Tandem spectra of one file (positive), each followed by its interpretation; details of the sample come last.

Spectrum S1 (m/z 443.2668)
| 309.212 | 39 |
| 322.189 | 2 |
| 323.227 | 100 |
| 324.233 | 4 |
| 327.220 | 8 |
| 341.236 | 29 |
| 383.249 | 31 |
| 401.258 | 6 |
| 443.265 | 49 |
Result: Precursor loses C2H4O2 to 383.249. Formula candidates: C29H35N2O2+ (score 0.10, explains 94%). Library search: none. Observed at 197 s.

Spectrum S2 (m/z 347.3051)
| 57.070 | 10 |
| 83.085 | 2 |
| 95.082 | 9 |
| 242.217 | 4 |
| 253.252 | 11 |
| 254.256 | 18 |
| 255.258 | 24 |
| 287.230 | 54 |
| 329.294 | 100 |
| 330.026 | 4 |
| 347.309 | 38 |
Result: Best ion formula, uncertain: C20H44O2P+. This scan alone may not settle the call. Observed at 198 s.

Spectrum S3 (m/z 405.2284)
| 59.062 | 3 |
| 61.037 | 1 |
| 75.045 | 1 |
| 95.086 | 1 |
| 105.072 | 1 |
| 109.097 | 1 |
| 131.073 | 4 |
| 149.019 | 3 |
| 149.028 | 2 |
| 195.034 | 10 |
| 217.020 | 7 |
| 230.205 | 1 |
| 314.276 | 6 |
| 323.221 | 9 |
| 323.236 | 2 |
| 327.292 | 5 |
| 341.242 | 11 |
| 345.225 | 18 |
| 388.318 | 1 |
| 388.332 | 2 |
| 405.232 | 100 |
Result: Low-mass fragments fit 95.086 C7H11+, 75.045 C3H7O2+. No formula scored well. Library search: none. Observed at 199 s.

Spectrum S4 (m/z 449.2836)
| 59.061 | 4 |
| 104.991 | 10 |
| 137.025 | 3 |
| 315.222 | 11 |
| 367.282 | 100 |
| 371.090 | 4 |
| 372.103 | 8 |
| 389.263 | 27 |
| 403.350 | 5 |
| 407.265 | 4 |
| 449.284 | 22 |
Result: Precursor loses C2H4O2 to 389.263. Formula candidates: C21H41N2O8+ (score 0.14, explains 64%). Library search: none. Observed at 199 s.

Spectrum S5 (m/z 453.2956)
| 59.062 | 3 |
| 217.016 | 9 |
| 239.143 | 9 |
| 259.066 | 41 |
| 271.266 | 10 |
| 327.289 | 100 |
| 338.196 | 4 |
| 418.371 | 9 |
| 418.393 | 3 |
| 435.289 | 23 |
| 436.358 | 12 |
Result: Likely formula C22H45O7P ([M+H]+, ion C22H46O7P+). Observed at 199 s.
Possible structures for C22H45O7P [M+H]+ (probability): 0.16 CCCCCCCCCCCCCCCCC(=O)OCC(O)COP(=O)(OC)OC (in silico); 0.84 other
Peaks: 239.143 C17H19O+; 271.266 C17H35O2+; 327.289 C20H39O3+; 435.289 C22H44O6P+

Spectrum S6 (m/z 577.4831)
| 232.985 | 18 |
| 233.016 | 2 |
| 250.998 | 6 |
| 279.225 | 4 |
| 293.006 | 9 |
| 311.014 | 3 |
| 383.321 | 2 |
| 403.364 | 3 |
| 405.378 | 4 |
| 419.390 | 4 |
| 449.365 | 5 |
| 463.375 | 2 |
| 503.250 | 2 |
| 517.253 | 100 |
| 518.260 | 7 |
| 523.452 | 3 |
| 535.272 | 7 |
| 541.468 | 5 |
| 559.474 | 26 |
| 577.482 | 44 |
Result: Best ion formula, uncertain: C36H65O5+. This scan alone may not settle the call. Much of the strong signal is not assigned to this ion. Observed at 200 s.

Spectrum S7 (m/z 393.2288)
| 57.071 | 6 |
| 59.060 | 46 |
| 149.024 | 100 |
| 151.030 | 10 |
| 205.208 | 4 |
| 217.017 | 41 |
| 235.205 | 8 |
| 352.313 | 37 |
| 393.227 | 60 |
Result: Best ion formula, uncertain: C22H33O6+. This scan alone may not settle the call. Observed at 202 s.

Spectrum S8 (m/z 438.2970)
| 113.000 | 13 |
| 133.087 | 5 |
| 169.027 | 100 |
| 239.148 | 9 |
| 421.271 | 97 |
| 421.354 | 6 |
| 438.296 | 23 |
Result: Precursor loses NH3 to 421.271. Formula candidates: C21H45NO6P+ (score 0.62, explains 76%). Under C21H45NO6P+: assigned ions: 421.271 C21H42O6P+, 169.027 C4H10O5P+, 113.000 CH6O4P+. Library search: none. Observed at 202 s.

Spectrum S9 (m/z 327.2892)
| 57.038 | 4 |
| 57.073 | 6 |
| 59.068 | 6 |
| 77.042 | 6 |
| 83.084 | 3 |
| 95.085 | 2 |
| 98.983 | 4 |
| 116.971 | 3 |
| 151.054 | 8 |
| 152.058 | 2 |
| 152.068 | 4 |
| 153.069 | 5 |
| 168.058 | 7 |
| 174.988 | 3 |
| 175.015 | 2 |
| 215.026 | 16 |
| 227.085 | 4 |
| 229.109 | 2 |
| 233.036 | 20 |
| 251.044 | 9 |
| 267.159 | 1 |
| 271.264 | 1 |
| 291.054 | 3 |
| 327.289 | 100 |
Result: Best ion formula, uncertain: C20H39O3+. Another ion of the same compound would help confirm this. Observed at 204 s.

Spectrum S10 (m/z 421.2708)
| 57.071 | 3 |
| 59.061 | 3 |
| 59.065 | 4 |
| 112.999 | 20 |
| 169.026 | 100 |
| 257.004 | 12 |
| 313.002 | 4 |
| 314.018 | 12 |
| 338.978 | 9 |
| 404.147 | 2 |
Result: Formula candidates: C21H42O6P+ (score 0.32, explains 49%). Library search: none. Observed at 205 s.

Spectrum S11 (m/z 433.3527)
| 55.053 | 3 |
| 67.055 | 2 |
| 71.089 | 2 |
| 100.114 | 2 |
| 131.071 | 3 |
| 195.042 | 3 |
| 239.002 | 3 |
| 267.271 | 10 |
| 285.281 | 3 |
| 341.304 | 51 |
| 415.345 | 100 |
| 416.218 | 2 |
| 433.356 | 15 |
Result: Tentatively 3-(2,3-Dihydroxypropoxy)-2-hydroxypropyl stearate, CCCCCCCCCCCCCCCCCC(=O)OCC(O)COCC(O)CO or a related isomer (C24H48O6, [M+H]+). Observed at 205 s.
Possible structures for C24H48O6 [M+H]+ (probability): 0.64 3-(2,3-Dihydroxypropoxy)-2-hydroxypropyl stearate, CCCCCCCCCCCCCCCCCC(=O)OCC(O)COCC(O)CO; 0.09 CCCCCCCCCCCCCCCCCC(=O)OC(CO)COCC(O)CO; 0.04 [2-(2,3-dihydroxypropoxy)-3-hydroxypropyl] octadecanoate, CCCCCCCCCCCCCCCCCC(=O)OCC(CO)OCC(O)CO; 0.03 CC(C)CCCCCCCCCCCCCCC(=O)OCC(O)COCC(O)CO; 0.20 other
Peaks: 267.271 C18H35O+; 341.304 C21H41O3+; 415.345 C24H47O5+; 433.356 precursor

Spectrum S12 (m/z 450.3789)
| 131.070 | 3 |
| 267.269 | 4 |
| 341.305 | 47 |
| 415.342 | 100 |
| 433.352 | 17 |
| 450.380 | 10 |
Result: Tentatively 3-(2,3-Dihydroxypropoxy)-2-hydroxypropyl stearate, CCCCCCCCCCCCCCCCCC(=O)OCC(O)COCC(O)CO or a related isomer (C24H48O6, [M+NH4]+). Observed at 205 s.
Possible structures for C24H48O6 [M+NH4]+ (probability): 0.65 3-(2,3-Dihydroxypropoxy)-2-hydroxypropyl stearate, CCCCCCCCCCCCCCCCCC(=O)OCC(O)COCC(O)CO; 0.09 CC(C)CCCCCCCCCCCCCCC(=O)OCC(O)COCC(O)CO; 0.04 CCCCCCCCCCCCCCCCCC(=O)OC(CO)COCC(O)CO; 0.04 [2-(2,3-dihydroxypropoxy)-3-hydroxypropyl] octadecanoate, CCCCCCCCCCCCCCCCCC(=O)OCC(CO)OCC(O)CO; 0.18 other
Peaks: 341.305 C21H41O3+; 415.342 C24H47O5+; 433.352 C24H49O6+; 450.380 precursor

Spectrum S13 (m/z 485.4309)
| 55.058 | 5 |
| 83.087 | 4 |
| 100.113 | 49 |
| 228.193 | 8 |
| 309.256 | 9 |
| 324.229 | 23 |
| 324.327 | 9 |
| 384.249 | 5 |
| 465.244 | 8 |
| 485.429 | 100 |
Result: Low-mass fragments fit 100.113 C6H14N+. Formula candidates: C28H57N2O4+ (score 0.18, explains 34%). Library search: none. Observed at 205 s.

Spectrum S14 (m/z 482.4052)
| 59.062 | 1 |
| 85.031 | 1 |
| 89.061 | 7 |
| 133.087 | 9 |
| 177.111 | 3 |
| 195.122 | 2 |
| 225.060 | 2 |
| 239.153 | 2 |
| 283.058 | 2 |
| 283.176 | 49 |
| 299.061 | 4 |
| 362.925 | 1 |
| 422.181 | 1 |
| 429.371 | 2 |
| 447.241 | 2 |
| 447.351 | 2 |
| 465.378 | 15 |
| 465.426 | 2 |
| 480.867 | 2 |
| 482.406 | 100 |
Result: Likely formula C25H52O7 ([M+NH4]+, ion C25H56NO7+). This scan alone may not settle the call. Observed at 211 s.
Possible structures for C25H52O7 [M+NH4]+ (probability): 0.21 CCCCCCCCCCCCCOCCOCCOCCOCCOCCOCCO; 0.07 CCCCCCCCCCCC(C)OCCOCCOCCOCCOCCOCCO (in silico); 0.72 other
Peaks: 283.176 C12H27O7+; 465.378 C25H53O7+; 482.406 precursor

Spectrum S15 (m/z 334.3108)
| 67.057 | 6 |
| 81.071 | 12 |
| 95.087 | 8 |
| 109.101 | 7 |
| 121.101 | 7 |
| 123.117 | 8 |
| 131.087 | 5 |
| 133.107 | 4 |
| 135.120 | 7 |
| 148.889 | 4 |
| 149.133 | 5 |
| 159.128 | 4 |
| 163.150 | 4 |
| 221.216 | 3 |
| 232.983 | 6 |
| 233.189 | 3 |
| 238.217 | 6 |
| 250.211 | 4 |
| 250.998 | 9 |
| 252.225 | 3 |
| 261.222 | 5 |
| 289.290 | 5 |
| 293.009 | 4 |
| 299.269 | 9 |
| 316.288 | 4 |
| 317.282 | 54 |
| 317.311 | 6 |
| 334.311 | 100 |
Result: Best ion formula, uncertain: C22H40NO+. This scan alone may not settle the call. Observed at 211 s.

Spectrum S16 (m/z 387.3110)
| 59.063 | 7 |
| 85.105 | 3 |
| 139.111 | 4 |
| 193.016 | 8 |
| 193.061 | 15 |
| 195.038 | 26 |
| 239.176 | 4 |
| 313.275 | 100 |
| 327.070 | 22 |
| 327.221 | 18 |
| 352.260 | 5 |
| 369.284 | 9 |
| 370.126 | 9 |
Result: Likely formula C22H42O5 ([M+H]+, ion C22H43O5+). Likely class: Glycerolipids. This scan alone may not settle the call. Observed at 212 s.
Peaks: 313.275 C19H37O3+

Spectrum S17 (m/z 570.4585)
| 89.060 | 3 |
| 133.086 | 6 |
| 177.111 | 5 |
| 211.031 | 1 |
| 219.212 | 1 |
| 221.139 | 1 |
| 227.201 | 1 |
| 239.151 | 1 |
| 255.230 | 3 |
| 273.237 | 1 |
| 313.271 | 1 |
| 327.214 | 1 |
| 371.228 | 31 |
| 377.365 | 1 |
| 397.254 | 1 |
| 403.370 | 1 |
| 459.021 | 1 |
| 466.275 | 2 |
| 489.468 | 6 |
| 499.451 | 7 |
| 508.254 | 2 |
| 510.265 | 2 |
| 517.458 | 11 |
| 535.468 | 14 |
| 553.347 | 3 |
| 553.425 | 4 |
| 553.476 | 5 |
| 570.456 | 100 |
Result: Best ion formula, uncertain: C29H64NO9+. Observed at 216 s.

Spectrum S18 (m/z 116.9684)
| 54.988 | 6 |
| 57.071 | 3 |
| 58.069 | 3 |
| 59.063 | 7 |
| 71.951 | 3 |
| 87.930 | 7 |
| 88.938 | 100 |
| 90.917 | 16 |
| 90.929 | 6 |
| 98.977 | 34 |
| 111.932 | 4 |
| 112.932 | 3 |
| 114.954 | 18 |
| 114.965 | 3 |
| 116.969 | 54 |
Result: Likely inorganic or metal-containing ion. Observed at 216 s.

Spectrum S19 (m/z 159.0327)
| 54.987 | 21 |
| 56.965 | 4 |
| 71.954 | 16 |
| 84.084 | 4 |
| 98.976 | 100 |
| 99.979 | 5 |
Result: Likely inorganic or metal-containing ion. Observed at 216 s.

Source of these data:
Source: Homo sapiens
Study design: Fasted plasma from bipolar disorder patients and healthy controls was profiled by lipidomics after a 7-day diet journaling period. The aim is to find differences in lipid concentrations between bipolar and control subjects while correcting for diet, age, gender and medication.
Clinical group: bipolar disorder (type I)
Material: fasted plasma
Method: positive mode QTOF
Project: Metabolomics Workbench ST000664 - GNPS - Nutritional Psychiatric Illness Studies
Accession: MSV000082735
